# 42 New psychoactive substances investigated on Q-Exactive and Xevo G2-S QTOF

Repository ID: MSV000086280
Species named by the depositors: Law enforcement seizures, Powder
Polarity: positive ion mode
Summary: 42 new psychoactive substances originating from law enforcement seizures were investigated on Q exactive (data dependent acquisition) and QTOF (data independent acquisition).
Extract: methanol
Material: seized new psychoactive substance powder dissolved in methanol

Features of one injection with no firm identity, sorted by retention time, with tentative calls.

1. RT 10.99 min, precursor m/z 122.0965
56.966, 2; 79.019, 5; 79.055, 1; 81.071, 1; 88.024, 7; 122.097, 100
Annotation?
Tentative composition C8H12N+.

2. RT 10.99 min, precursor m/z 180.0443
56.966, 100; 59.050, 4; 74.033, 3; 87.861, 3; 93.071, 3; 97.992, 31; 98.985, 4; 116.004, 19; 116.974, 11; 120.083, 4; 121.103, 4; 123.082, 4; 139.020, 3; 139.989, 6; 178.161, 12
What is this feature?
Probably not a sample metabolite as such: calcium adduct ion, CaC6H10N3O+.

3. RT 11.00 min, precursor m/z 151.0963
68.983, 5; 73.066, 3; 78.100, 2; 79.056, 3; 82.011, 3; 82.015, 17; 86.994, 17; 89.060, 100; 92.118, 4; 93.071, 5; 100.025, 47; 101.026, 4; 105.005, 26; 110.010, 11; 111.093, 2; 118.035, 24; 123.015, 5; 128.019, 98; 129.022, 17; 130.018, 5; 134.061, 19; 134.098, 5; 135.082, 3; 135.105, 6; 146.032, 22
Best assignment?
Likely Triethylene glycol, OCCOCCOCCO (C6H14O4, [M+H]+).

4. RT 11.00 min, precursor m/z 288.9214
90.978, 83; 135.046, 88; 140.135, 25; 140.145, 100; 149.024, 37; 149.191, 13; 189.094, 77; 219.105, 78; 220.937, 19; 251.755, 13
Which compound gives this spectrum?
Likely inorganic or metal-containing ion. This scan alone may not settle the call.

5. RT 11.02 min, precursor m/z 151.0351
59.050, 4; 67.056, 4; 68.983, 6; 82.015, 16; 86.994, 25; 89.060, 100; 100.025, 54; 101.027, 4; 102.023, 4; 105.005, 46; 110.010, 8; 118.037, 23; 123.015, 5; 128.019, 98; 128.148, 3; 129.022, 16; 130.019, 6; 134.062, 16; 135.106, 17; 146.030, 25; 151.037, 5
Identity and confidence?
Probably not a sample metabolite as such: magnesium adduct ion, MgC5H7N2O2+.

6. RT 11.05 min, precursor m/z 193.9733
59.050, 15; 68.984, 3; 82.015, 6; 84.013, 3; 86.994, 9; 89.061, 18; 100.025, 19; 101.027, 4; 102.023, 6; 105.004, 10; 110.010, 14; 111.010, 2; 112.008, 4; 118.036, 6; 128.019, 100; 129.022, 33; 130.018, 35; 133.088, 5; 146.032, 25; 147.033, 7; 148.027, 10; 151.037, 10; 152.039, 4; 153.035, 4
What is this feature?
Unknown.

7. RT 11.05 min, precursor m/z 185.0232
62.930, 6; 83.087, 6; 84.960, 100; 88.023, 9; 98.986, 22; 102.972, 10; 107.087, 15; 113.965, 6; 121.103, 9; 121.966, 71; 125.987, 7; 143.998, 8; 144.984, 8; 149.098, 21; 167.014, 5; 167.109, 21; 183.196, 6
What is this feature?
Probably not a sample metabolite as such: calcium adduct ion, CaC6H8N3Na+.

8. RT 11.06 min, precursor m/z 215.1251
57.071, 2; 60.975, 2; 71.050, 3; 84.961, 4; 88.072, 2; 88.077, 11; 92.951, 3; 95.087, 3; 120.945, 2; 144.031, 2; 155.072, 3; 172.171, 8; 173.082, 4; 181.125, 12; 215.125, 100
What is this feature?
Small ions: 57.071 C4H9+.

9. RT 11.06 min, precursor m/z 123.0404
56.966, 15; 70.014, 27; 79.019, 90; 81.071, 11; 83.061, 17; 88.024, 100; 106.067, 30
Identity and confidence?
Not annotated.

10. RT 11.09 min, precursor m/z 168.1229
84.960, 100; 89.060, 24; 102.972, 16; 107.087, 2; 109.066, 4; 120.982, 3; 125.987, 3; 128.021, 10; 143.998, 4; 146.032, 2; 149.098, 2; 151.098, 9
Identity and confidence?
C6H18NO4+; most likely C6H14O4 as [M+NH4]+. No structure assigned. Some main peaks are unassigned, so the spectrum may be mixed.

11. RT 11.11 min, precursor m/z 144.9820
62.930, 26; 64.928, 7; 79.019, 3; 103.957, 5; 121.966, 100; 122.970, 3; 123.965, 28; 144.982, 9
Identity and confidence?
Likely inorganic or metal-containing ion.

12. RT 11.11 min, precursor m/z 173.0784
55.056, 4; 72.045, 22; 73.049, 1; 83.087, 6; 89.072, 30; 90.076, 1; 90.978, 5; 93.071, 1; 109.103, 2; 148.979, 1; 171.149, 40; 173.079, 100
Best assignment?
Ion formula C6H14NaO4+; adduct and structure open. Another ion of the same compound would help confirm this.

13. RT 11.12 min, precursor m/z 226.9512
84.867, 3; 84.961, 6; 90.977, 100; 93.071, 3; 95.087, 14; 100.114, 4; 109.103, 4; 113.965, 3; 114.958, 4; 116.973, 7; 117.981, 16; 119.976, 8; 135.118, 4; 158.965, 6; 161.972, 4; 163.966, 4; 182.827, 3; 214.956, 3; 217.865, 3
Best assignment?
Likely inorganic or metal-containing ion.

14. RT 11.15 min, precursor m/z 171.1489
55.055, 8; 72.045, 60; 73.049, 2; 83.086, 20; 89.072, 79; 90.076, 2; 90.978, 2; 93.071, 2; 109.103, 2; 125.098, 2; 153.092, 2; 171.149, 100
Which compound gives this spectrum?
C9H19N2O+; most likely C9H18N2O as [M+H]+. No structure assigned.
Ranked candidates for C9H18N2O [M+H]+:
  3-Cyclohexyl-1,1-dimethylurea, CN(C)C(=O)NC1CCCCC1, p=0.28
  not listed, p=0.72
Annotated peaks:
  m/z 55.055 C4H7+
  m/z 72.045 C3H6NO+ (C6H13N lost)
  m/z 83.086 C6H11+ (C3H8N2O lost)
  m/z 89.072 C3H9N2O+ (C6H10 lost)
  m/z 171.149 precursor

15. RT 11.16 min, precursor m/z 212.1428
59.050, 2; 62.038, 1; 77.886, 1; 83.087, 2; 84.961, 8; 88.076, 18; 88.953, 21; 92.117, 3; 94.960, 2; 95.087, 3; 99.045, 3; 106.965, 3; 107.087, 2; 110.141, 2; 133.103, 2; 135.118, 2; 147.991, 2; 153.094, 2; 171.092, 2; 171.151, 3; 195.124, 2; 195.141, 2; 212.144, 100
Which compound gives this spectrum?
Tentative composition C13H19NNa+. Another ion of the same compound would help confirm this.
